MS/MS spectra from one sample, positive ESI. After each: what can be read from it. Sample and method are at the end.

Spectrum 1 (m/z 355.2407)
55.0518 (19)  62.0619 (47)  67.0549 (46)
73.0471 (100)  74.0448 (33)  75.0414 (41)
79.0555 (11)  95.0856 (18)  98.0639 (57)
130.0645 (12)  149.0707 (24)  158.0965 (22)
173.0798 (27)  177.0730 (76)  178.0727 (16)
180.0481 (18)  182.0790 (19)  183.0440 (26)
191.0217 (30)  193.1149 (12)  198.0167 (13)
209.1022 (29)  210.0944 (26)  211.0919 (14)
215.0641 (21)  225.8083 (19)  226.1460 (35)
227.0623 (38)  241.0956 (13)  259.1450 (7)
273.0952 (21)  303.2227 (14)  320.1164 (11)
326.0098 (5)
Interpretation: Small ions: 158.0965 C11H12N+, 95.0856 C7H11+, 79.0555 C6H7+, 67.0549 C5H7+. tR 1.9 min.

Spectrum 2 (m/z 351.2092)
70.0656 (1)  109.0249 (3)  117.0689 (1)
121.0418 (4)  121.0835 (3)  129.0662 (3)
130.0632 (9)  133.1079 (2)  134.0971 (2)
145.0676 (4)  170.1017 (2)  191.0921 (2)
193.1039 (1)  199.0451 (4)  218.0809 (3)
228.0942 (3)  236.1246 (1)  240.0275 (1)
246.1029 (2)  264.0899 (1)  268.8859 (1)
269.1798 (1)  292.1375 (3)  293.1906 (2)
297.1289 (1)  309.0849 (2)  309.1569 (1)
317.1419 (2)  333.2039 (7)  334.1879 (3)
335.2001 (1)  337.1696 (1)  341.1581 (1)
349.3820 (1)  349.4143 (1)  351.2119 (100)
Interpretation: Losses from the precursor: C3H9N to 292.1375. Small ions: 70.0656 C4H8N+. tR 1.6 min.

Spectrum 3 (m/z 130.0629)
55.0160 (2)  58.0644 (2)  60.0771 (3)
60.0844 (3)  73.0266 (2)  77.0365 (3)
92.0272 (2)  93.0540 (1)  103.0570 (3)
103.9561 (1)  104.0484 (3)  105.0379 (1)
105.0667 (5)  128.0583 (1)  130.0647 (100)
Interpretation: Unknown. tR 1.6 min.

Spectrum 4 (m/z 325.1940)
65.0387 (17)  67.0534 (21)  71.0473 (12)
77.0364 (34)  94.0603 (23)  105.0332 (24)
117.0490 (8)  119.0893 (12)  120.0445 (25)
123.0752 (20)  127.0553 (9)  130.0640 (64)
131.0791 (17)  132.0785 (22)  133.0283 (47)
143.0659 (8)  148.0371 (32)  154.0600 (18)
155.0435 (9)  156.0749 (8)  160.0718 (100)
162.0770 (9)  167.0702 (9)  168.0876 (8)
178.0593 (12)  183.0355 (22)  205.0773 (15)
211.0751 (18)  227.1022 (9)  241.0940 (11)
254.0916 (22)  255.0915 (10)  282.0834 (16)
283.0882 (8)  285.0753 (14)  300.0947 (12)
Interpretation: Small ions: 65.0387 C5H5+. tR 1.6 min.

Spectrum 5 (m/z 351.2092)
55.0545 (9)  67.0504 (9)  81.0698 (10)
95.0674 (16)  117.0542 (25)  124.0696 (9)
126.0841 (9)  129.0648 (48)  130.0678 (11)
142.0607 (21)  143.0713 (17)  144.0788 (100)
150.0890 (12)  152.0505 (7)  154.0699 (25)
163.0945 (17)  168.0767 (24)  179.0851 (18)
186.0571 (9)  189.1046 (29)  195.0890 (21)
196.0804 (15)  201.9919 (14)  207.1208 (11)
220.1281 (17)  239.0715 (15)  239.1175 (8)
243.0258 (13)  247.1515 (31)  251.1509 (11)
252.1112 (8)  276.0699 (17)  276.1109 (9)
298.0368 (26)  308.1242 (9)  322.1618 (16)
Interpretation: Small ions: 117.0542 C5H9O3+, 81.0698 C6H9+, 55.0545 C4H7+. tR 1.6 min.

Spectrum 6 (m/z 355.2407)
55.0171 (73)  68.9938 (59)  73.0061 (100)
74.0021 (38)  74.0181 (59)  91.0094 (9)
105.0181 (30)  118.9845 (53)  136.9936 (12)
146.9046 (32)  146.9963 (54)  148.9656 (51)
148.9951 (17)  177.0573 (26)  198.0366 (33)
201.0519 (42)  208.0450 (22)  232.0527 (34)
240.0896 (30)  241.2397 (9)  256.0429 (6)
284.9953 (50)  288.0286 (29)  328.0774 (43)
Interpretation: Small ions: 105.0181 C3H5O4+, 55.0171 C3H3O+. tR 1.8 min.

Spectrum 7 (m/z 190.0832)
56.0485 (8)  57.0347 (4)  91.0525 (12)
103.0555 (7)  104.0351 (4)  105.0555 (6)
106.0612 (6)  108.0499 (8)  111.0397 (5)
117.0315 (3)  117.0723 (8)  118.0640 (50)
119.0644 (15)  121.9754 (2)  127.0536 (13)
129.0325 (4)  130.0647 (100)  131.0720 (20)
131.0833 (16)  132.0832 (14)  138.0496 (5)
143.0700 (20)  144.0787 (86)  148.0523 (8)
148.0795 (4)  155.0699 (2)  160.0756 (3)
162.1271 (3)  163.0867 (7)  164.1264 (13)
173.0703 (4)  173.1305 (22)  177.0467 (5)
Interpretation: Best ion formula, uncertain: C9H13NNaO2+. (p = 0.68). tR 1.6 min.
Peak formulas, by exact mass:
  m/z 144.0787 C8H11NNa+ (CH2O2 lost)
  m/z 130.0647 C9H8N+ (H5NaO2 lost)
  m/z 118.0640 C8H8N+ (CH5NaO2 lost)
  m/z 111.0397 C4H8NaO2+ (C5H5N lost)
  m/z 106.0612 C5H9NNa+ (C4H4O2 lost)
  m/z 57.0347 C3H5O+
  m/z 56.0485 C3H6N+

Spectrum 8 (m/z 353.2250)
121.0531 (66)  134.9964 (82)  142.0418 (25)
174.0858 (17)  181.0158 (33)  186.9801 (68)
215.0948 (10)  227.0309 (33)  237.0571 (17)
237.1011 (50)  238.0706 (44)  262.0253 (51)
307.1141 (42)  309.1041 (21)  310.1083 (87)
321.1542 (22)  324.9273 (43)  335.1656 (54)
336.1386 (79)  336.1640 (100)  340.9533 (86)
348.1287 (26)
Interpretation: Best ion formula, uncertain: C18H34NaO5+. A better scan would help confirm this. tR 1.9 min.

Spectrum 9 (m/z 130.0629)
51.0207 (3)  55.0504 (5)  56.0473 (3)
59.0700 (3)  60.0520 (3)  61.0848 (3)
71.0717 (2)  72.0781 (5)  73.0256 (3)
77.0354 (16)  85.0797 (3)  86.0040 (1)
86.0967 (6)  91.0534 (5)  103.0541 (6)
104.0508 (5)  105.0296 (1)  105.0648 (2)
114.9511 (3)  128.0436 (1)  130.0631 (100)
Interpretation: Unassigned. tR 1.7 min.

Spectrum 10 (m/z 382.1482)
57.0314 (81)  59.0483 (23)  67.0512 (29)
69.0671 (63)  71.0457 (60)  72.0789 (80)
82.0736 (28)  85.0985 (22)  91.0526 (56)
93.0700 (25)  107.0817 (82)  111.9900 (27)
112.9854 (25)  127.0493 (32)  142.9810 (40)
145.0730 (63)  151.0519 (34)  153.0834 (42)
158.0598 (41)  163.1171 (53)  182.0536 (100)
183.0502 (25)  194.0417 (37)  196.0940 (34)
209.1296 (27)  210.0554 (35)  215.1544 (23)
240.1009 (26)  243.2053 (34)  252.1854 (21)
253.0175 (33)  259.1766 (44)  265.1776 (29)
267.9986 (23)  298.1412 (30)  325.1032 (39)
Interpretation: Small ions: 93.0700 C7H9+, 72.0789 C4H10N+, 59.0483 C3H7O+. tR 1.7 min.

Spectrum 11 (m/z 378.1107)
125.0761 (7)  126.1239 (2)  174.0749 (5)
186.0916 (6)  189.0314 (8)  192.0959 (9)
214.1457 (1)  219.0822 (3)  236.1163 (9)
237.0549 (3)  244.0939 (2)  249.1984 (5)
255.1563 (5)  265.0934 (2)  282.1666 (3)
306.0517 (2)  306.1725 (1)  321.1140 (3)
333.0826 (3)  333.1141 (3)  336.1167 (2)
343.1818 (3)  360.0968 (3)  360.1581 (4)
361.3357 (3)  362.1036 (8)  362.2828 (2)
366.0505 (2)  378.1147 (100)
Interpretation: Ranked ion formulas (unconfirmed): C17H17FN3O6+ (63% of fragment height). The first would be C17H16FN3O6 as [M+H]+. If C17H17FN3O6+: fragments: 360.0968 C17H15FN3O5+, 306.0517 C13H9FN3O5+, 219.0822 C13H12FO2+, 174.0749 C7H12NO4+, 125.0761 C8H10F+. tR 1.7 min.

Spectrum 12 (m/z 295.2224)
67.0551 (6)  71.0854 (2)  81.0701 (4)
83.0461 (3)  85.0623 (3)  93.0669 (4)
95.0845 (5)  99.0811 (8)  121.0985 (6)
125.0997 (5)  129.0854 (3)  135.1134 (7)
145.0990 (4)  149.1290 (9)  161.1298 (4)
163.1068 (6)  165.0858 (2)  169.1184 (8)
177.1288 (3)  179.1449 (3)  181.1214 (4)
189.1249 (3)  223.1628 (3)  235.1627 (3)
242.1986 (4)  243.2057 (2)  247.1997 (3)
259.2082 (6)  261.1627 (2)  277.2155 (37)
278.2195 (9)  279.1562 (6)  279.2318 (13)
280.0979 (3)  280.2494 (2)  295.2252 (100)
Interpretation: The ion is C18H31O3+. A better scan would help confirm this. tR 1.9 min.

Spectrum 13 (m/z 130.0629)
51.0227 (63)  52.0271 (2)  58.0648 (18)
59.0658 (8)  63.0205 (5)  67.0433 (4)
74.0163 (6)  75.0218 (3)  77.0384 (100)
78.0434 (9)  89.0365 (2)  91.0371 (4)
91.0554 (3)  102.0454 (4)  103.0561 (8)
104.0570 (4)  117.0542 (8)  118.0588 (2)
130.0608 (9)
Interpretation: Small ions: 117.0542 C5H9O3+, 77.0384 C6H5+. tR 1.6 min.

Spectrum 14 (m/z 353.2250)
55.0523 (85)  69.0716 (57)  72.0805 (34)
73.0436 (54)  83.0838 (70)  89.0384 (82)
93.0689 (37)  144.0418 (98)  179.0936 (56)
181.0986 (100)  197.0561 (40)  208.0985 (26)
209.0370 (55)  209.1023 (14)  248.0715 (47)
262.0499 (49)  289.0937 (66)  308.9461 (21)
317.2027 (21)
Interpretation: Best ion formula, uncertain: C18H34NaO5+. A better scan would help confirm this. Much of the strong signal is not assigned to this ion. tR 1.9 min.

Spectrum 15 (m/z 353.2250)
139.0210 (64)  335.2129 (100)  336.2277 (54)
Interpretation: Best ion formula, uncertain: C18H34NaO5+. A better scan would help confirm this. tR 1.9 min.

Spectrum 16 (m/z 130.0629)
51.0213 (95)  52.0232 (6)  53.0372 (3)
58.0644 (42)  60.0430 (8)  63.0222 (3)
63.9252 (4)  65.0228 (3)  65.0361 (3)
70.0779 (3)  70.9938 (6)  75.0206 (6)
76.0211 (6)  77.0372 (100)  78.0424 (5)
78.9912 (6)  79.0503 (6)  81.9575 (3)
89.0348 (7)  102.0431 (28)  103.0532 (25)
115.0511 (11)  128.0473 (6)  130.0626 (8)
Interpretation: Losses from the precursor: HCN to 103.0532. tR 1.7 min.

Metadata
Organism or sample type: Antarctic bacteria
Mass spectrometer: Agilent QTOF
Medium: ISP2
Treatment: untreated control
Title: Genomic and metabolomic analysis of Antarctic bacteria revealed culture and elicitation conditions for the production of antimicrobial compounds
